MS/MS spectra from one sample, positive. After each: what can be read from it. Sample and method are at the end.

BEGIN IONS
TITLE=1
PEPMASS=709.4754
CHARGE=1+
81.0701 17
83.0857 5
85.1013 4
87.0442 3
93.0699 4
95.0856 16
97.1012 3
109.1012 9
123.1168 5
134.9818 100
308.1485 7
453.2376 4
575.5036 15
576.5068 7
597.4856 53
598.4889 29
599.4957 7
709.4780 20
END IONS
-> [M+Na]+ of C38H71O8P; a weak lead is CCCCCC=CCC=CCCCCCCCCCC(=O)OC(COC(=O)CCCCCCCCCCCCC)COP(=O)(O)OC or something close to it. (p = 0.52). Observed at 6.1 min.
Chance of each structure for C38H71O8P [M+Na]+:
  CCCCCC=CCC=CCCCCCCCC(=O)OC(COC(=O)CCCCCCCCCCCCCCC)COP(=O)(O)OC (0.21)
  CCCC=CCC=CCCCCCCCC(=O)OC(COC(=O)CCCCCCCCCCCCCCCCC)COP(=O)(O)OC (0.04)
  CCCCCC=CCC=CCCCCCCCCCC(=O)OC(COC(=O)CCCCCCCCCCCCC)COP(=O)(O)OC (0.03)
  CCCCCCC=CCC=CCCCCCCCC(=O)OC(COC(=O)CCCCCCCCCCCCCC)COP(=O)(O)OC (0.03)
  something else (0.69)
Peak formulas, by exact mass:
  81.0701: C6H9+
  83.0857: C6H11+
  85.1013: C6H13+
  95.0856: C7H11+
  109.1012: C8H13+
  123.1168: C9H15+
  134.9818: CH5NaO4P+
  453.2376: C22H39NaO6P+
  709.4780: precursor

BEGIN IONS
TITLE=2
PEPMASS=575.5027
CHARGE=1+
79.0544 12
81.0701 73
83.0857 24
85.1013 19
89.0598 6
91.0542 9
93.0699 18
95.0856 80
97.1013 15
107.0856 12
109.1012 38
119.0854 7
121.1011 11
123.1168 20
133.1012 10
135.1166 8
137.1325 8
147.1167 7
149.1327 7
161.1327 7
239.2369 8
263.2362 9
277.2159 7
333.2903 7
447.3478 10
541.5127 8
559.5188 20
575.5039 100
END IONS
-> C37H67O4+; most likely C37H68O5 as [M+H-H2O]+. No structure assigned. (p = 0.91). Observed at 6.1 min.
Peak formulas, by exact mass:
  79.0544: C6H7+
  81.0701: C6H9+
  83.0857: C6H11+
  85.1013: C6H13+
  91.0542: C7H7+
  93.0699: C7H9+
  95.0856: C7H11+
  97.1013: C7H13+
  107.0856: C8H11+
  109.1012: C8H13+
  119.0854: C9H11+
  121.1011: C9H13+
  123.1168: C9H15+
  133.1012: C10H13+
  135.1166: C10H15+
  137.1325: C10H17+
  147.1167: C11H15+
  149.1327: C11H17+
  161.1327: C12H17+
  239.2369: C16H31O+
  263.2362: C18H31O+
  277.2159: C18H29O2+
  447.3478: C28H47O4+
  575.5039: precursor

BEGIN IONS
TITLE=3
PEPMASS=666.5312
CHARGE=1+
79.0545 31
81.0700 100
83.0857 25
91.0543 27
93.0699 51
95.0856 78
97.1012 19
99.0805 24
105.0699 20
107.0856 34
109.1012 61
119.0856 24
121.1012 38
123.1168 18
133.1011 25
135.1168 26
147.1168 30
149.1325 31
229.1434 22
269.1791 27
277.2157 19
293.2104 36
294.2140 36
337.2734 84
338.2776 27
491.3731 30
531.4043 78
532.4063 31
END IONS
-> Tentative composition C39H72NO7+. Another ion of the same compound would help confirm this. (p = 0.76). Observed at 6.1 min.
Peak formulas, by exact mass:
  79.0545: C6H7+
  81.0700: C6H9+
  83.0857: C6H11+
  91.0543: C7H7+
  93.0699: C7H9+
  95.0856: C7H11+
  97.1012: C7H13+
  99.0805: C6H11O+
  105.0699: C8H9+
  107.0856: C8H11+
  109.1012: C8H13+
  119.0856: C9H11+
  121.1012: C9H13+
  123.1168: C9H15+
  133.1011: C10H13+
  135.1168: C10H15+
  147.1168: C11H15+
  149.1325: C11H17+
  229.1434: C12H21O4+
  277.2157: C18H29O2+
  293.2104: C18H29O3+
  337.2734: C21H37O3+
  491.3731: C30H51O5+

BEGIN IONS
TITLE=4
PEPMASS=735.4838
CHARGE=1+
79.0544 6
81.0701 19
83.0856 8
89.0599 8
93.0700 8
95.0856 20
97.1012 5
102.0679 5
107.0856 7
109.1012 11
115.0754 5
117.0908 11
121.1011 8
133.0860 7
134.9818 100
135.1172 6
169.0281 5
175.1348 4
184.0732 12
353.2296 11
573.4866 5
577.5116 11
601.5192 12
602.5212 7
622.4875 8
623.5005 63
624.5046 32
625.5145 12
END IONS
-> Small ions: 135.1172 C10H15+, 133.0860 C6H13O3+, 121.1011 C9H13+, 109.1012 C8H13+, 107.0856 C8H11+, 97.1012 C7H13+, 95.0856 C7H11+, 93.0700 C7H9+, 89.0599 C4H9O2+, 83.0856 C6H11+, 81.0701 C6H9+, 79.0544 C6H7+. Observed at 6.1 min.

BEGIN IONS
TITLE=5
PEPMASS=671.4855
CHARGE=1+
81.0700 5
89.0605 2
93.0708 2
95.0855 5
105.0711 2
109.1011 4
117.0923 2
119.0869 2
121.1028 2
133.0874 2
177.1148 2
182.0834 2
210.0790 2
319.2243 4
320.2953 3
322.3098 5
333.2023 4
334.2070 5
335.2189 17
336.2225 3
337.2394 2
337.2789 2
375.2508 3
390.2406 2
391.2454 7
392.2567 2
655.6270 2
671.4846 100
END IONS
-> Tentative composition C39H68NaO7+. Observed at 6.1 min.
Peak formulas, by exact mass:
  81.0700: C6H9+
  93.0708: C7H9+
  95.0855: C7H11+
  109.1011: C8H13+
  319.2243: C18H32NaO3+
  333.2023: C18H30NaO4+
  335.2189: C18H32NaO4+
  375.2508: C21H36NaO4+
  390.2406: C23H34O5+•
  391.2454: C21H36NaO5+
  392.2567: C23H36O5+•
  671.4846: precursor

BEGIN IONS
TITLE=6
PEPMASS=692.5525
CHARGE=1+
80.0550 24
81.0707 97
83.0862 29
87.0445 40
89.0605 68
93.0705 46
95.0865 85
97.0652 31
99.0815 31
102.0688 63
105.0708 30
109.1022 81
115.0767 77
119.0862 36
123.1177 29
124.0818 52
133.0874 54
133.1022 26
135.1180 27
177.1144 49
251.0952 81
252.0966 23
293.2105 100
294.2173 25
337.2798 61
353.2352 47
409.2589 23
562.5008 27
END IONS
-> Small ions: 119.0862 C9H11+, 97.0652 C6H9O+, 93.0705 C7H9+, 89.0605 C4H9O2+, 87.0445 C4H7O2+, 83.0862 C6H11+. Observed at 6.2 min.

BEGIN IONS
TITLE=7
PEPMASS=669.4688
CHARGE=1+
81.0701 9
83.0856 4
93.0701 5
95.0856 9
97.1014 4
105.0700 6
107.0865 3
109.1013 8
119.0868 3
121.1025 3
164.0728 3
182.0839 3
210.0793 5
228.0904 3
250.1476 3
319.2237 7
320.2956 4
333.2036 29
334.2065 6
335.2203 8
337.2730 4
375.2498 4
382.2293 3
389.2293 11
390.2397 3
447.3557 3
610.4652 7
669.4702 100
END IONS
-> Small ions: 109.1013 C8H13+, 105.0700 C8H9+, 97.1014 C7H13+, 95.0856 C7H11+, 93.0701 C7H9+, 83.0856 C6H11+, 81.0701 C6H9+. Observed at 6.2 min.

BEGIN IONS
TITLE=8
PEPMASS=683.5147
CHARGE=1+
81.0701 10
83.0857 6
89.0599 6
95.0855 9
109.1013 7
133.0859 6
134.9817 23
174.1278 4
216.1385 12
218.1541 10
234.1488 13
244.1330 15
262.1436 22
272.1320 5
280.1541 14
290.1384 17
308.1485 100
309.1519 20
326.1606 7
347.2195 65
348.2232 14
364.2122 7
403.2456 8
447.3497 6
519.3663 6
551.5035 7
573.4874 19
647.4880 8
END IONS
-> Small ions: 133.0859 C6H13O3+, 109.1013 C8H13+, 95.0855 C7H11+, 89.0599 C4H9O2+, 83.0857 C6H11+, 81.0701 C6H9+. Observed at 6.2 min.

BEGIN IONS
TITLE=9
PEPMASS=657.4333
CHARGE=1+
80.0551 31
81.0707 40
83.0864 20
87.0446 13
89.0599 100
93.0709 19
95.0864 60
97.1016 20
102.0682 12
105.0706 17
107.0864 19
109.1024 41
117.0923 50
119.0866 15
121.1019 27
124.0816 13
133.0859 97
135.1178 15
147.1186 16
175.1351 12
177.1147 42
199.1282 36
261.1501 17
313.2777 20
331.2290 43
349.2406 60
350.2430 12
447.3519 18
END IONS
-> Small ions: 133.0859 C6H13O3+, 121.1019 C9H13+, 105.0706 C8H9+, 97.1016 C7H13+, 89.0599 C4H9O2+, 87.0446 C4H7O2+, 81.0707 C6H9+. Observed at 6.2 min.

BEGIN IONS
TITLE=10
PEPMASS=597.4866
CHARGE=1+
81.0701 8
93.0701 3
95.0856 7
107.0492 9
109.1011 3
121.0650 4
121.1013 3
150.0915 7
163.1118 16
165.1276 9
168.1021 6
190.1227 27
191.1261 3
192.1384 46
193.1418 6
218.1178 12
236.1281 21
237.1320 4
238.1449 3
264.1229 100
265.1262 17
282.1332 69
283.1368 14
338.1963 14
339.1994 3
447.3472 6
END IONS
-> Ion formula C39H65O4+; adduct and structure open. A better scan would help confirm this. Some main peaks are unassigned, so the spectrum may be mixed. Observed at 6.2 min.

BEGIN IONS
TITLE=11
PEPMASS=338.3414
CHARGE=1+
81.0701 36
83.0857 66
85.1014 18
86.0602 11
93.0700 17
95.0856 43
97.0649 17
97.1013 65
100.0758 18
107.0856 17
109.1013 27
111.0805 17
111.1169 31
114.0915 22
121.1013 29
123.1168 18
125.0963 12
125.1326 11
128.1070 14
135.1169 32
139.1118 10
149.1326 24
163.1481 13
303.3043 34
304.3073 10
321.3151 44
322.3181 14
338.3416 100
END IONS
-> C22H44NO+; most likely C22H43NO as [M+H]+. No structure assigned. (p = 0.98). Observed at 6.2 min.
Peak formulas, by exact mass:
  81.0701: C6H9+
  83.0857: C6H11+
  85.1014: C6H13+
  86.0602: C4H8NO+
  93.0700: C7H9+
  95.0856: C7H11+
  97.0649: C6H9O+
  97.1013: C7H13+
  100.0758: C5H10NO+
  107.0856: C8H11+
  109.1013: C8H13+
  111.0805: C7H11O+
  111.1169: C8H15+
  114.0915: C6H12NO+
  121.1013: C9H13+
  123.1168: C9H15+
  125.0963: C8H13O+
  125.1326: C9H17+
  128.1070: C7H14NO+
  135.1169: C10H15+
  139.1118: C9H15O+
  149.1326: C11H17+
  163.1481: C12H19+
  303.3043: C22H39+ (H2O + NH3 lost)
  321.3151: C22H41O+ (NH3 lost)
  338.3416: precursor

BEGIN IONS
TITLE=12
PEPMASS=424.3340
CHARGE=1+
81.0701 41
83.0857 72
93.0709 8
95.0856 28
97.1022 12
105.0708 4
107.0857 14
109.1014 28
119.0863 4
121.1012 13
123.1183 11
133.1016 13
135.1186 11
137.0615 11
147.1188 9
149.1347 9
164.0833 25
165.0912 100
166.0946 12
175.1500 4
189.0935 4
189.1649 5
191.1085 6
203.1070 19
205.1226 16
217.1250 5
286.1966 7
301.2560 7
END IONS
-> Candidate ion formulas, none certain: C25H47NO2P+, score 0.10. Small ions: 133.1016 C10H13+, 121.1012 C9H13+, 109.1014 C8H13+, 107.0857 C8H11+, 95.0856 C7H11+, 83.0857 C6H11+, 81.0701 C6H9+. Observed at 6.2 min.

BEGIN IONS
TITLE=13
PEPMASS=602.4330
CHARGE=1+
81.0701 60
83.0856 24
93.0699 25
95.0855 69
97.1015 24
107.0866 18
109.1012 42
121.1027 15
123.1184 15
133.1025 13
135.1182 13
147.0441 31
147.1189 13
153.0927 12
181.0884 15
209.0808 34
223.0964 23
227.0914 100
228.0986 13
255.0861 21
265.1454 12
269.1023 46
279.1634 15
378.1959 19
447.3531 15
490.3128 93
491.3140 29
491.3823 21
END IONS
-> Small ions: 109.1012 C8H13+, 97.1015 C7H13+, 95.0855 C7H11+, 93.0699 C7H9+, 83.0856 C6H11+, 81.0701 C6H9+. Observed at 6.2 min.

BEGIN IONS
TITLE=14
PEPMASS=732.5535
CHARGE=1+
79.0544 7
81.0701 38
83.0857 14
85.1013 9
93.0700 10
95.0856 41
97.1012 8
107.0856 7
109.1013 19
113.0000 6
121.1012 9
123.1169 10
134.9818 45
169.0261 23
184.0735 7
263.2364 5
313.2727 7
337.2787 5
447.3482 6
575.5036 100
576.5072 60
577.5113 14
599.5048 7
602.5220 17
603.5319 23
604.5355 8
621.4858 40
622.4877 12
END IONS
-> Tentative composition C40H79NO8P+. (p = 0.76). Observed at 6.2 min.
Peak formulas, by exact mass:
  79.0544: C6H7+
  81.0701: C6H9+
  83.0857: C6H11+
  85.1013: C6H13+
  93.0700: C7H9+
  95.0856: C7H11+
  97.1012: C7H13+
  107.0856: C8H11+
  109.1013: C8H13+
  113.0000: CH6O4P+
  121.1012: C9H13+
  123.1169: C9H15+
  169.0261: C4H10O5P+
  184.0735: C5H15NO4P+
  263.2364: C18H31O+
  313.2727: C19H37O3+
  575.5036: C37H67O4+
  599.5048: C39H67O4+
  621.4858: C34H70O7P+

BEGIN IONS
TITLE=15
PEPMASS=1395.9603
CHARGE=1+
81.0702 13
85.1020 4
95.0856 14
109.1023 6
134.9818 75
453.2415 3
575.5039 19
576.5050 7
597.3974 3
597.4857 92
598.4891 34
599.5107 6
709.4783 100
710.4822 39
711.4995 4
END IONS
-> Ion formula C76H142NaO16P2+; adduct and structure open. Another ion of the same compound would help confirm this. Some main peaks are unassigned, so the spectrum may be mixed. Observed at 6.2 min.

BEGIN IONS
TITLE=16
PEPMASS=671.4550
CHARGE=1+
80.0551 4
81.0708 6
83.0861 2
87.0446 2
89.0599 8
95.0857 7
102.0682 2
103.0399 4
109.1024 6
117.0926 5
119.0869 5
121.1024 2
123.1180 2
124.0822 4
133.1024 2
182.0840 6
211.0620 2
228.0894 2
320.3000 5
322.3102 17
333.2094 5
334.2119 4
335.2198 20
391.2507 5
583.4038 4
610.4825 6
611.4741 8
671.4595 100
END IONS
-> Small ions: 95.0857 C7H11+, 89.0599 C4H9O2+, 87.0446 C4H7O2+, 83.0861 C6H11+. Observed at 6.2 min.

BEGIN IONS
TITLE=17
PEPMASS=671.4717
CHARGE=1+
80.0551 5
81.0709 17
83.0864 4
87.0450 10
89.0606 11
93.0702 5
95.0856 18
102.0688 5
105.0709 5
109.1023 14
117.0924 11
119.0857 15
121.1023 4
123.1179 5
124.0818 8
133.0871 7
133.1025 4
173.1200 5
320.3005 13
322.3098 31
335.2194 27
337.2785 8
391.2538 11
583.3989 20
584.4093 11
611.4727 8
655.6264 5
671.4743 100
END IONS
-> Small ions: 119.0857 C9H11+, 95.0856 C7H11+, 93.0702 C7H9+. Observed at 6.2 min.

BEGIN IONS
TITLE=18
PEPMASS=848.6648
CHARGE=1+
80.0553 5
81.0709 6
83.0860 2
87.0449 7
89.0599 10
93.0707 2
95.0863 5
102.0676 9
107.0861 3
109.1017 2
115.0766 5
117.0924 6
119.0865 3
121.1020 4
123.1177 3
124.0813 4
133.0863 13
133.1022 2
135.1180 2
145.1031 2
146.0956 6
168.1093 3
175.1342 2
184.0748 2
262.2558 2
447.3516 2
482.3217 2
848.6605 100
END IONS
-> Small ions: 133.0863 C6H13O3+, 121.1020 C9H13+, 109.1017 C8H13+, 107.0861 C8H11+, 95.0863 C7H11+, 89.0599 C4H9O2+, 83.0860 C6H11+. Observed at 6.3 min.

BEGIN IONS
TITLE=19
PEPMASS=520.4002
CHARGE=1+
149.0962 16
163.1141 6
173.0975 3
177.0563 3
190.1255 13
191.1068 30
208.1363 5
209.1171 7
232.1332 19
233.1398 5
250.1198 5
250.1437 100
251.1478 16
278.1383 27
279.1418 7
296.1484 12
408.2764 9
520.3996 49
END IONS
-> Candidate ion formulas, none certain: C31H54NO5+, score 0.78. Under C31H54NO5+: fragment formulas: 408.2764 C23H38NO5+, 296.1484 C15H22NO5+, 278.1383 C15H20NO4+, 250.1437 C14H20NO3+, 232.1332 C14H18NO2+, 209.1171 C12H17O3+, 191.1068 C12H15O2+, 149.0962 C10H13O+. Observed at 6.3 min.

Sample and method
Source: Zea mays with Bacillus subtilis
Acquired on: Q-Exactive
Preparation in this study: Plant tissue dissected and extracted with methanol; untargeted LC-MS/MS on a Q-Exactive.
Sample: extract: methanol; treatment: Bacillus subtilis inoculation; material: corn plant tissue
Dataset: Corn-Bacillus Interaction V
